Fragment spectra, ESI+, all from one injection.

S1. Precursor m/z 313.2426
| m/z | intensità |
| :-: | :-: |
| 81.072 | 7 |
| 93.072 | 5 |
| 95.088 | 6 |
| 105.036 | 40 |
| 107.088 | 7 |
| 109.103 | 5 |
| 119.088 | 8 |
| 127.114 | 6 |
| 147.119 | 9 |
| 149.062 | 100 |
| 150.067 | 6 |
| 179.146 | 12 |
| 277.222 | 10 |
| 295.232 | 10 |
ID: Mass differences fit H2O to 295.232. Fragments with one fitting formula: 109.103 C8H13+, 93.072 C7H9+, 81.072 C6H9+. It comes off at 5.9 min.

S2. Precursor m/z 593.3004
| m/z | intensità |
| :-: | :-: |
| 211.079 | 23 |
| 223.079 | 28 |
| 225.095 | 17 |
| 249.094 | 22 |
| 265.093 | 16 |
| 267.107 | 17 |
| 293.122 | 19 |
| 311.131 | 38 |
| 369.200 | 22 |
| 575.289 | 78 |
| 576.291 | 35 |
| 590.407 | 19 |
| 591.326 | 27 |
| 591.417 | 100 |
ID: Mass differences fit H2O to 575.289. It comes off at 6.0 min.

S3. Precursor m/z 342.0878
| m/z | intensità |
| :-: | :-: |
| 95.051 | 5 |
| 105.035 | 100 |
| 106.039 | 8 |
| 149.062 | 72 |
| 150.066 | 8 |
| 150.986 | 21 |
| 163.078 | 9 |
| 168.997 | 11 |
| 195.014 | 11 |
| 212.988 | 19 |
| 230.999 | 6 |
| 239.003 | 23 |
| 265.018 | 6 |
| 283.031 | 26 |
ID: Candidate ion formulas, none certain: C10H21N3O6PS+ (score 0.37, explains 100%). It comes off at 6.0 min.

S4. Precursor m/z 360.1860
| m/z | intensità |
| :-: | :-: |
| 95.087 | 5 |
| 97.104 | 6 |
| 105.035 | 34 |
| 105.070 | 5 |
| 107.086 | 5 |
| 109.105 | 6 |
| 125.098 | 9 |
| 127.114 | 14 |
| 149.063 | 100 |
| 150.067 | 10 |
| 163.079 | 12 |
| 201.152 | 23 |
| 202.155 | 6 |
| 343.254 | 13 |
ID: The ion is C20H26NO5+. Much of the strong signal is not assigned to this ion. It comes off at 6.0 min.

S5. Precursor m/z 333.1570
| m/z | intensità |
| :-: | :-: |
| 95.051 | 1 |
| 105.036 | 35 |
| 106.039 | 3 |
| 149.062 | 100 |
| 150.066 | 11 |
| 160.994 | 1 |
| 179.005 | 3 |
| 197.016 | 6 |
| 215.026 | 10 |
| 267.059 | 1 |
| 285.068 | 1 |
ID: Tentative composition C16H21N4O4+. This spectrum alone may not be enough to confirm it. Much of the strong signal is not assigned to this ion. It comes off at 6.1 min.

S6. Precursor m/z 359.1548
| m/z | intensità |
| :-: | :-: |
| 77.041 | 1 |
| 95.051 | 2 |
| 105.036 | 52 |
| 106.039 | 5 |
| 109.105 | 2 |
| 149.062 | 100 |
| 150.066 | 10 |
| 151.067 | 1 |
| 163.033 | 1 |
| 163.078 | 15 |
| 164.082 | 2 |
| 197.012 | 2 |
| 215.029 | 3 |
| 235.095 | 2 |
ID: Candidate ion formulas, none certain: C18H23N4O2S+ (score 0.33, explains 93%). It comes off at 6.1 min.

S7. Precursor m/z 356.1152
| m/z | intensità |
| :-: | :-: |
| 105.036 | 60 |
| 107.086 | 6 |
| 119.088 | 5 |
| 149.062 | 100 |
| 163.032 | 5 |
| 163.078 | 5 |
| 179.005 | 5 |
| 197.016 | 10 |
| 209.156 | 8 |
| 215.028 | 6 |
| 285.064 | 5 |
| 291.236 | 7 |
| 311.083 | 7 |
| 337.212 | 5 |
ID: Candidate ion formulas, none certain: C16H22NO6S+ (score 0.27, explains 84%). Fragments with one fitting formula: 107.086 C8H11+. It comes off at 6.1 min.

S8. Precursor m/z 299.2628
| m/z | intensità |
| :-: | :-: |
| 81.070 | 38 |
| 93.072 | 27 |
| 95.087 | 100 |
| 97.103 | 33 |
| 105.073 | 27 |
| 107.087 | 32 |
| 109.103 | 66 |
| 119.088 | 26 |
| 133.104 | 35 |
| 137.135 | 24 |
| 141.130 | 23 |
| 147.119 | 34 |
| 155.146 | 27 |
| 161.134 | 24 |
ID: Fragments with one fitting formula: 97.103 C7H13+, 95.087 C7H11+. It comes off at 6.1 min.

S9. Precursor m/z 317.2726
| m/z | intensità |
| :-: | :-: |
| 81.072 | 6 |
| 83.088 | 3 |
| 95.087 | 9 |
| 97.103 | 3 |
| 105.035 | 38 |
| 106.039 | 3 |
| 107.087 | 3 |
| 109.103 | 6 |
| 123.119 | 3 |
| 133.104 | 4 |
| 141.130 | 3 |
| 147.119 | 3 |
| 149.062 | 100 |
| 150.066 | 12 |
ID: The ion is C18H37O4+. This scan alone may not settle the call. Much of the strong signal is not assigned to this ion. It comes off at 6.2 min.

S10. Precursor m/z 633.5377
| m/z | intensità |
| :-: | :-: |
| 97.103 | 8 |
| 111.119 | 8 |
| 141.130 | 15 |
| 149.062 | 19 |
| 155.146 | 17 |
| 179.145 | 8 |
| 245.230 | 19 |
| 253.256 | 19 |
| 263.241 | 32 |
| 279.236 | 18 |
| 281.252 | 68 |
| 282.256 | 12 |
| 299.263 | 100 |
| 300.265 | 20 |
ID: Tentative composition C36H73O8+. This scan alone may not settle the call. Much of the strong signal is not assigned to this ion. It comes off at 6.2 min.

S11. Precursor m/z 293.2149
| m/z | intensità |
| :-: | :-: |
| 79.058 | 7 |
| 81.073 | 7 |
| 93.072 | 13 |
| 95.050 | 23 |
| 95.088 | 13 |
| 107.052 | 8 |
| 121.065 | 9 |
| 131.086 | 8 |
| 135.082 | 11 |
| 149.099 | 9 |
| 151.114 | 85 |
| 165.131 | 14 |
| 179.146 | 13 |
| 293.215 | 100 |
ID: The ion is C18H29O3+. This scan alone may not settle the call. It comes off at 6.3 min.

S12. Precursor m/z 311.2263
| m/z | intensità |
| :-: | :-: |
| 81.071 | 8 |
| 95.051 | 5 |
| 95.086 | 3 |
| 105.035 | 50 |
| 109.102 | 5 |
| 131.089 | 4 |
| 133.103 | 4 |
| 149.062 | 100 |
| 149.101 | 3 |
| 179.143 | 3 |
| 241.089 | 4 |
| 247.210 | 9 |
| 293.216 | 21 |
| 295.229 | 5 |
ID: C18H31O4+; most likely C18H30O4 as [M+H]+. No structure assigned. Much of the strong signal is not assigned to this ion. It comes off at 6.3 min.

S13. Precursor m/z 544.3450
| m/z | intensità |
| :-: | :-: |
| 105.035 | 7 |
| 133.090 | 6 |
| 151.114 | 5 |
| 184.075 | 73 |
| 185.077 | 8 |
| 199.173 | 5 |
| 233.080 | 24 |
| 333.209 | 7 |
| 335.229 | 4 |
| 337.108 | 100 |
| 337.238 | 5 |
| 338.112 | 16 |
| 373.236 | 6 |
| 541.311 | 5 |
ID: Tentative composition C28H51NO7P+. Much of the strong signal is not assigned to this ion. It comes off at 6.3 min.

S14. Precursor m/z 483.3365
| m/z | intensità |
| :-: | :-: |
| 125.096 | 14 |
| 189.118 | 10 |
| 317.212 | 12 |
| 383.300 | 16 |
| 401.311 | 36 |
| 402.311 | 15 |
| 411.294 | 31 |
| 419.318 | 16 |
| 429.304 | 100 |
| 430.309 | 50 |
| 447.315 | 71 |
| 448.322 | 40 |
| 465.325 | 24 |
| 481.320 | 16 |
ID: The ion is C27H47O7+. This scan alone may not settle the call. Estimated probability 0.91. It comes off at 6.4 min.
Fragment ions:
  125.096 = C8H13O+
  383.300 = C26H39O2+ loss of CH8O5
  401.311 = C26H41O3+ loss of CH6O4
  411.294 = C27H39O3+ loss of H8O4
  419.318 = C26H43O4+ loss of CH2O2 + H2O
  429.304 = C27H41O4+ loss of 3 H2O
  447.315 = C27H43O5+ loss of 2 H2O
  465.325 = C27H45O6+ loss of H2O

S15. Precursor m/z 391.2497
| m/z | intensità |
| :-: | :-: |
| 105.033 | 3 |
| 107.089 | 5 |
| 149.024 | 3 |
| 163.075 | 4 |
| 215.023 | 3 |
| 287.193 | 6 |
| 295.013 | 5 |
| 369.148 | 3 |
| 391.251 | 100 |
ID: Tentative composition C23H35O5+. This scan alone may not settle the call. It comes off at 6.4 min.

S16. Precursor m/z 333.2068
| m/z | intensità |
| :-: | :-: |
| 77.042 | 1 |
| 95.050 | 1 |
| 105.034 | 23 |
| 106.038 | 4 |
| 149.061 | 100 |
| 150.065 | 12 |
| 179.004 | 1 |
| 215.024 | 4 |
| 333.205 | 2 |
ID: Tentative composition C18H30NaO4+. This ion alone may not settle the call. Estimated probability 0.57. It comes off at 6.5 min.
Fragment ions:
  105.034 = C7H5O+
  149.061 = C9H9O2+ loss of C9H21NaO2
  333.205 = precursor

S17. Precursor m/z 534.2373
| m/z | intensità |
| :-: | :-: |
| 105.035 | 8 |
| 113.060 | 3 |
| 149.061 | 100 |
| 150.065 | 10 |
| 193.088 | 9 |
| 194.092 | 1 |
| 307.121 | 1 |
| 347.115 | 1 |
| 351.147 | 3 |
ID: C27H36NO10+; most likely C27H32O10 as [M+NH4]+. No structure assigned. Likely class: Benzene and substituted derivatives. This scan alone may not settle the call. Estimated probability 0.86. It comes off at 6.5 min.
Candidates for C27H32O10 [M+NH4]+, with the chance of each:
  0.13 O=C(CCCC(=O)OCCOCCOC(=O)c1ccccc1)OCCOCCOC(=O)c1ccccc1 (in silico)
  0.03 CC(CC(=O)OCCOCCOC(=O)c1ccccc1)C(=O)OCCOCCOC(=O)c1ccccc1 (in silico)
  0.84 other
Fragment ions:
  105.035 = C7H5O+
  149.061 = C9H9O2+

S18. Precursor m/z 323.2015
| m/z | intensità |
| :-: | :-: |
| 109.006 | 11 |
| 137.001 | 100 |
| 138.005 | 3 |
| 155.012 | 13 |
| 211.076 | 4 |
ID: C15H32O5P+; most likely C15H31O5P as [M+H]+. No structure assigned. Likely class: Organic phosphonic acids and derivatives. Estimated probability 0.79. It comes off at 6.5 min.
Candidates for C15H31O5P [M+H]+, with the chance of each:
  0.49 butyl 3-dibutoxyphosphorylpropanoate, CCCCOC(=O)CCP(=O)(OCCCC)OCCCC
  0.51 other
Fragment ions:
  109.006 = C2H6O3P+
  137.001 = C3H6O4P+ loss of C12H26O

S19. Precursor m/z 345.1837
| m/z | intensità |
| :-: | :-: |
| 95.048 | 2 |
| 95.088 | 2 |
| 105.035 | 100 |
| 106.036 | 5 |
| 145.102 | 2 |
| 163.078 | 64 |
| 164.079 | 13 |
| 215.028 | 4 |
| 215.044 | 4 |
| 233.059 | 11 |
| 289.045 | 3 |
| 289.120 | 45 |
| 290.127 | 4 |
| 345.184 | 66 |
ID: C15H31NaO5P+; most likely C15H31O5P as [M+Na]+. No structure assigned. Likely class: Organic phosphonic acids and derivatives. This scan alone may not settle the call. Estimated probability 0.71. It comes off at 6.5 min.
Candidates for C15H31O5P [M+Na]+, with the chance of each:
  0.33 butyl 3-dibutoxyphosphorylpropanoate, CCCCOC(=O)CCP(=O)(OCCCC)OCCCC
  0.05 butyl 2-dibutoxyphosphorylpropanoate, CCCCOC(=O)C(C)P(=O)(OCCCC)OCCCC
  0.62 other
Fragment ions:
  105.035 = C7H5O+
  215.044 = C7H13NaO4P+ loss of C8H18O
  289.120 = C11H23NaO5P+ loss of C4H8
  345.184 = precursor

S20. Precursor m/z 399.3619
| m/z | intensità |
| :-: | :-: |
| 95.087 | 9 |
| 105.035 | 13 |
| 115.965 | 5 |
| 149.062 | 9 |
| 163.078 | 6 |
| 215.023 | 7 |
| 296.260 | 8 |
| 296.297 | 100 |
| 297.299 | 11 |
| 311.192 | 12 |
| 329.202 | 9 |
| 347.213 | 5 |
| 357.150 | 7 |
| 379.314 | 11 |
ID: Tentative composition C23H47N2O3+. Estimated probability 0.55. It comes off at 6.5 min.
Candidates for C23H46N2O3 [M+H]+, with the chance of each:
  0.39 pendecamaine, CCCCCCCCCCCCCCCC(=O)NCCC[N+](C)(C)CC(=O)[O-]
  0.61 other
Fragment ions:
  95.087 = C7H11+
  105.035 = C7H5O+
  149.062 = C9H9O2+
  296.260 = C18H34NO2+ loss of C5H13NO
  296.297 = C19H38NO+ loss of C4H9NO2

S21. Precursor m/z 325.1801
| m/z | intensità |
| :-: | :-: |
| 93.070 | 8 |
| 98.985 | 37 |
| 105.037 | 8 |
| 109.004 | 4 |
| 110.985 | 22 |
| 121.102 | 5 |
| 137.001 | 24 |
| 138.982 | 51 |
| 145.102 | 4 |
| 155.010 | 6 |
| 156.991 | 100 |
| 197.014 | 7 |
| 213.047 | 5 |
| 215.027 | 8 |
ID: C14H30O6P+; most likely C14H29O6P as [M+H]+. No structure assigned. Estimated probability 0.76. It comes off at 6.6 min.
Candidates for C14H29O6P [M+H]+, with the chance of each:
  0.10 CCCCOC(=O)COP(=O)(OCCCC)OCCCC (in silico)
  0.90 other
Fragment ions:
  93.070 = C7H9+
  98.985 = H4O4P+
  110.985 = CH4O4P+
  121.102 = C9H13+
  137.001 = C3H6O4P+ loss of C11H24O2
  155.010 = C3H8O5P+ loss of C11H22O
  156.991 = C2H6O6P+ loss of C12H24

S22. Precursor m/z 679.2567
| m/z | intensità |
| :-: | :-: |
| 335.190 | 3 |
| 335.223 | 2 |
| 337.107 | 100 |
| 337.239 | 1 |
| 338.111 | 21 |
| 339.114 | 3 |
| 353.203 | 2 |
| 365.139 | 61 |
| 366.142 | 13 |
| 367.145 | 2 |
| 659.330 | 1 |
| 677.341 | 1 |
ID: Tentative composition C38H40NaO10+. This ion alone may not settle the call. Estimated probability 0.50. It comes off at 6.6 min.

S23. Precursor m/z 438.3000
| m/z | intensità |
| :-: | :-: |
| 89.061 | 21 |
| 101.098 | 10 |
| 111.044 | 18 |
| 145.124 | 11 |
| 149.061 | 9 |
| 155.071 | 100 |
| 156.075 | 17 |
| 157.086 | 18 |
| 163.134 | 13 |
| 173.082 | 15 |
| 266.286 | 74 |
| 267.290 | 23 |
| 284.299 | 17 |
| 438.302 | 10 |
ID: A weak lead: LPE O-16:1, C21H44NO6P, [M+H]+. Estimated probability 0.52. It comes off at 6.7 min.
Fragment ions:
  111.044 = C6H7O2+
  145.124 = C8H17O2+
  149.061 = C9H9O2+
  155.071 = C8H11O3+
  157.086 = C8H13O3+
  163.134 = C8H19O3+
  266.286 = C18H36N+ loss of C3H9O6P
  438.302 = precursor

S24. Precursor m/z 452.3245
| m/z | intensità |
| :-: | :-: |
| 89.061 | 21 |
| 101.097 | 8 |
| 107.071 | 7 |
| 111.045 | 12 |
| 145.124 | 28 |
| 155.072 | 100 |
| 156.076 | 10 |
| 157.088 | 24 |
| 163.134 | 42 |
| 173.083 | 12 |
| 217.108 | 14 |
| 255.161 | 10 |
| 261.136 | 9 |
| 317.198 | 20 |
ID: [M+NH4]+ of C22H42O8; best candidate, uncertain: Bis[2-(2-butoxyethoxy)ethyl] hexandioate, CCCCOCCOCCOC(=O)CCCCC(=O)OCCOCCOCCCC. Estimated probability 0.67. It comes off at 6.7 min.
Candidates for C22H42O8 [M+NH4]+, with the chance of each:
  0.67 Bis[2-(2-butoxyethoxy)ethyl] hexandioate, CCCCOCCOCCOC(=O)CCCCC(=O)OCCOCCOCCCC
  0.05 bis[2-[2-(2-methylpropoxy)ethoxy]ethyl] hexanedioate, CC(C)COCCOCCOC(=O)CCCCC(=O)OCCOCCOCC(C)C
  0.28 other
Fragment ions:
  89.061 = C4H9O2+
  101.097 = C6H13O+
  107.071 = C4H11O3+
  111.045 = C6H7O2+
  145.124 = C8H17O2+
  155.072 = C8H11O3+
  157.088 = C8H13O3+
  163.134 = C8H19O3+
  173.083 = C8H13O4+
  217.108 = C10H17O5+

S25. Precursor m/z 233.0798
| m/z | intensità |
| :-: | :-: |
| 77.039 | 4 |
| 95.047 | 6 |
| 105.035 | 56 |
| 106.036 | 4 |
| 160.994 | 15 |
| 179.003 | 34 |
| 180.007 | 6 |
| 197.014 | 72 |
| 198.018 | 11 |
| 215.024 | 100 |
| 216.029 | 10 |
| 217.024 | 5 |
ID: The ion is C11H14NaO4+. This ion alone may not settle the call. Much of the strong signal is not assigned to this ion. It comes off at 6.7 min.

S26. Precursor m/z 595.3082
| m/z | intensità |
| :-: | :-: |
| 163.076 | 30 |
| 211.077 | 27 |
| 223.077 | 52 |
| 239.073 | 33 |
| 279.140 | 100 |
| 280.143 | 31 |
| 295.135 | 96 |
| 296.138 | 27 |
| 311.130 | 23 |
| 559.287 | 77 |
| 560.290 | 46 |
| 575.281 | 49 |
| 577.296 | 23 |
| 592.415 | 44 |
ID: Candidate ion formulas, none certain: C38H43O6+ (score 0.52, explains 90%); C39H39N4O2+ (score 0.10, explains 94%). If C38H43O6+: assigned ions: 577.296 C38H41O5+, 559.287 C38H39O4+, 311.130 C19H19O4+, 295.135 C19H19O3+, 279.140 C19H19O2+, 239.073 C15H11O3+, 223.077 C15H11O2+, 211.077 C14H11O2+, 163.076 C10H11O2+. Mass differences fit H2O to 577.296, 2 H2O to 559.287. It comes off at 6.7 min.

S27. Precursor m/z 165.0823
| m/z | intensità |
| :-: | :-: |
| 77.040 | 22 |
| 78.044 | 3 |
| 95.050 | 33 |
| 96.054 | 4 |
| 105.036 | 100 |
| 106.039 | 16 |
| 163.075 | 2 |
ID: Tentative composition C10H11O2+. What was isolated is the M+2 isotope of that ion. It comes off at 6.8 min.

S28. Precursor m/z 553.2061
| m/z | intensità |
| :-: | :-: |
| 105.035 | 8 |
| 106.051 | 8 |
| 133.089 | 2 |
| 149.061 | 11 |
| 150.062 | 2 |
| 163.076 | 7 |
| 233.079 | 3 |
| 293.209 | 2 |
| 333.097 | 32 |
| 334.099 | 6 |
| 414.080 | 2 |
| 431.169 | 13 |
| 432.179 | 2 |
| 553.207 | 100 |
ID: C28H34NaO10+; most likely C28H34O10 as [M+Na]+. No structure assigned. Estimated probability 0.73. It comes off at 6.8 min.
Candidates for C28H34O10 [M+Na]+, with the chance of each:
  0.07 bis[2-(2-benzoyloxyethoxy)ethyl] hexanedioate, O=C(CCCCC(=O)OCCOCCOC(=O)c1ccccc1)OCCOCCOC(=O)c1ccccc1
  0.04 O=C(CCC(=O)OCCOCCOC(=O)c1ccccc1)OCCCOCCCOC(=O)c1ccccc1 (in silico)
  0.89 other
Fragment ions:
  105.035 = C7H5O+
  149.061 = C9H9O2+
  163.076 = C10H11O2+
  553.207 = precursor

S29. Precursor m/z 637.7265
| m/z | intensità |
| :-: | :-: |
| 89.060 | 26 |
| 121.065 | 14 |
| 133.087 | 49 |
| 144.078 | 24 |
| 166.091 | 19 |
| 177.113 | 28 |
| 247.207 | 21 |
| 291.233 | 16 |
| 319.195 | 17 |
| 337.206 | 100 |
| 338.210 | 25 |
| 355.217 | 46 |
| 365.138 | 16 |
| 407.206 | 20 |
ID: Fragments with one fitting formula: 89.060 C4H9O2+. Commonly read as 89.060 (polyethylene glycol unit), though other structures fit. It comes off at 6.9 min.

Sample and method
Organism or sample type: Homo sapiens
Acquired on: maXis
Study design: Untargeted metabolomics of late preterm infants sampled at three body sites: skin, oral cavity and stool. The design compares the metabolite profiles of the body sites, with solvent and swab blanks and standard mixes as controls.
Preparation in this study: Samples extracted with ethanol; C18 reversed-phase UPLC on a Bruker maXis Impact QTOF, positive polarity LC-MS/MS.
Method: C18 RP-UPLC maXis Impact positive mode
Material: oral cavity swab
Clinical group: healthy late preterm infant
Keywords: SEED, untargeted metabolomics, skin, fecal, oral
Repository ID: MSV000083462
